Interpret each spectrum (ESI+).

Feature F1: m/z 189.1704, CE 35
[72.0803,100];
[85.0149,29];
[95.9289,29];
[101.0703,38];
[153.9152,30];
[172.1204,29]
Ion C8H21N4O+, likely [M+H]+ of C8H20N4O; structure open. This scan alone may not settle the call. RT 683 s.
Structure candidates for C8H20N4O [M+H]+, most likely first: 3-(4-aminobutylamino)propylurea, NCCCCNCCCNC(N)=O, p=34%; 2-(4-aminobutyl)-1-(2-methoxyethyl)guanidine, COCCNC(N)=NCCCCN, p=7%; something else, p=59%
Peak assignments: 101.0703 = C4H9N2O+; 72.0803 = C4H10N+

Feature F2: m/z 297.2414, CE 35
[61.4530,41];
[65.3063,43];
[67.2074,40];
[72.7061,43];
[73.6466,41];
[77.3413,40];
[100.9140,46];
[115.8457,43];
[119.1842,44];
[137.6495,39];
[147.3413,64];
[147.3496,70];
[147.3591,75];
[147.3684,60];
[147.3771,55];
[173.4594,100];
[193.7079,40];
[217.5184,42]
The ion is C18H33O3+. This scan alone may not settle the call. Much of the strong signal is not assigned to this ion. RT 683 s.

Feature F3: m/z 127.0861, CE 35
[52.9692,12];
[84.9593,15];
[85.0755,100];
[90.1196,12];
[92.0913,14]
Ion C6H11N2O+, likely [M+H]+ of C6H10N2O; structure open. The spectrum may be mixed. RT 684 s.
Peak assignments: 85.0755 = C4H9N2+

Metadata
Sample origin: Homo sapiens
Acquired on: Obitrap ID-X Tribrid
Sample metadata: time: 790 days post-mortem; material: tibial bone; clinical group: deceased body donor; decomposition stage: Skeletonised; method: HILIC, positive ESI, metabolomics
Project: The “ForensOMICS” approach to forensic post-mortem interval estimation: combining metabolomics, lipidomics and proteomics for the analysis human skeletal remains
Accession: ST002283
